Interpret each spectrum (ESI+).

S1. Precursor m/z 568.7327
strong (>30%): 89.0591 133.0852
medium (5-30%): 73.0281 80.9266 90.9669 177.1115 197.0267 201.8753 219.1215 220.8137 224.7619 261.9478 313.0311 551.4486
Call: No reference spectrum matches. Formula: undetermined. The spectrum may be mixed. It comes off at 1.2 min. Collision energy 35.

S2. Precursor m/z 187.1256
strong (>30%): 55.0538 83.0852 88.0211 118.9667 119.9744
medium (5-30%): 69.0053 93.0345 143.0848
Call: The ion is C9H19N2S+. Some main peaks are unassigned, so the spectrum may be mixed. It comes off at 1.1 min. Collision energy 35.

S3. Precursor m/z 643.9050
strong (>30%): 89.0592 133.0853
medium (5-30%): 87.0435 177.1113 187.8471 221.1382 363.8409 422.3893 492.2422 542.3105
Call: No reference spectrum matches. Formula: undetermined. The spectrum may be mixed. It comes off at 1.1 min. Collision energy 35.

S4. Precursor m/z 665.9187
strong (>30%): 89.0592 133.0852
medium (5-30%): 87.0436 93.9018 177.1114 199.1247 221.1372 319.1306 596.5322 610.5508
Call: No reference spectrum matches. Formula: undetermined. The spectrum may be mixed. It comes off at 1.1 min. Collision energy 35.

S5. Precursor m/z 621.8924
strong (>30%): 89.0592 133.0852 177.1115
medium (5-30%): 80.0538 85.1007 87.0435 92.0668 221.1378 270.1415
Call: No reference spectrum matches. Formula: undetermined. The spectrum may be mixed. It comes off at 1.1 min. Collision energy 35.

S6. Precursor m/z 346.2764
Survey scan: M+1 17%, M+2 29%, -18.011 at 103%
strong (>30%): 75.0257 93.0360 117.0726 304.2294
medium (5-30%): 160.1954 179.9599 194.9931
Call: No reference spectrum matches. Ranked ion formulas (unconfirmed): C19H40NO2S+ 0.10. Neutral losses: C3H6 to 304.2294. It comes off at 1.2 min. Collision energy 35.

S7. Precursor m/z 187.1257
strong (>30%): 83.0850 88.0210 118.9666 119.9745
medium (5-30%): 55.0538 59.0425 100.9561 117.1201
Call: Tentatively 3-cyclohexyl-1,1-dimethylthiourea, CN(C)C(=S)NC1CCCCC1 or a related isomer (C9H18N2S, [M+H]+). Some main peaks are unassigned, so the spectrum may be mixed. It comes off at 1.2 min. Collision energy 35.

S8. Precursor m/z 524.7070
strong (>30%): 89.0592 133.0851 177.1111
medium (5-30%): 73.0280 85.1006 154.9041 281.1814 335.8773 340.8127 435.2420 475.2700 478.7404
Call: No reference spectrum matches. Formula: undetermined. The spectrum may be mixed. It comes off at 1.2 min. Collision energy 35.

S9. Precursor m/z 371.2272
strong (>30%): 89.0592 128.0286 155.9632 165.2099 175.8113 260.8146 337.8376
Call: The ion is C16H35O9+. A better scan would help confirm this. Some main peaks are unassigned, so the spectrum may be mixed. The spectrum may be mixed. It comes off at 1.2 min. Collision energy 35.

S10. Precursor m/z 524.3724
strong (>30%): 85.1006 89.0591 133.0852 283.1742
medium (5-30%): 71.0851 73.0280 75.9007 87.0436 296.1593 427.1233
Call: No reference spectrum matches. Formula: undetermined. The spectrum may be mixed. It comes off at 1.2 min. Collision energy 35.

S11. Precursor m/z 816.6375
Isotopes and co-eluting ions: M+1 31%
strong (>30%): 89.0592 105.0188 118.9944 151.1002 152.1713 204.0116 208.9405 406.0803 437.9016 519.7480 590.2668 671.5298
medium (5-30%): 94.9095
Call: Ion formula probably C42H90NO13+. A better scan would help confirm this. It comes off at 1.2 min. Collision energy 35.

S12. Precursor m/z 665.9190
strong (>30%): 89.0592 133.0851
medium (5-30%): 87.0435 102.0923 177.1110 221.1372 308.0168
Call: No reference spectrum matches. Formula: undetermined. The spectrum may be mixed. It comes off at 1.2 min. Collision energy 35.

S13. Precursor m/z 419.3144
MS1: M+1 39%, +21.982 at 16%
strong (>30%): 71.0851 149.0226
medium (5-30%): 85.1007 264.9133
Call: Likely formula C26H42O4 ([M+H]+, ion C26H43O4+). Estimated probability 0.83. It comes off at 1.1 min. Collision energy 35.
Peak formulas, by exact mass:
  71.0851 = C5H11+
  85.1007 = C6H13+
  149.0226 = C8H5O3+
Ranked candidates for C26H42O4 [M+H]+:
  Maxacalcitol, C=C1C(=CC=C2CCCC3(C)C2CCC3C(C)OCCC(C)(C)O)CC(O)CC1O, p=0.42
  Diisononyl phthalate, CC(C)CCCCCCOC(=O)c1ccccc1C(=O)OCCCCCCC(C)C, p=0.06
  other, p=0.52

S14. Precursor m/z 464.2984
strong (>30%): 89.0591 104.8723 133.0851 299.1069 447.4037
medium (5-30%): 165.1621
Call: Ion formula probably C26H42NO6+. A better scan would help confirm this. Estimated probability 0.73. The spectrum may be mixed. It comes off at 1.2 min. Collision energy 35.
Peak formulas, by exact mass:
  165.1621 = C12H21+

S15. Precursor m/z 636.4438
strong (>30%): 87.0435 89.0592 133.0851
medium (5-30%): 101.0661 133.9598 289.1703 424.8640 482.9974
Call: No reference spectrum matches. Ranked ion formulas (unconfirmed): C36H62NO8+ 0.30. The spectrum may be mixed. It comes off at 1.1 min. Collision energy 35.

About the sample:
Sample origin: Homo sapiens
MS platform: Obitrap ID-X Tribrid
Study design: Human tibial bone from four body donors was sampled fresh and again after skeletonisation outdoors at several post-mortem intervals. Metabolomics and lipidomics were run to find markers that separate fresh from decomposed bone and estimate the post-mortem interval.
Decomposition stage: Skeletonised
Time: 790 days post-mortem
Material: tibial bone
Method: HILIC, positive ESI, metabolomics
Clinical group: deceased body donor
Project: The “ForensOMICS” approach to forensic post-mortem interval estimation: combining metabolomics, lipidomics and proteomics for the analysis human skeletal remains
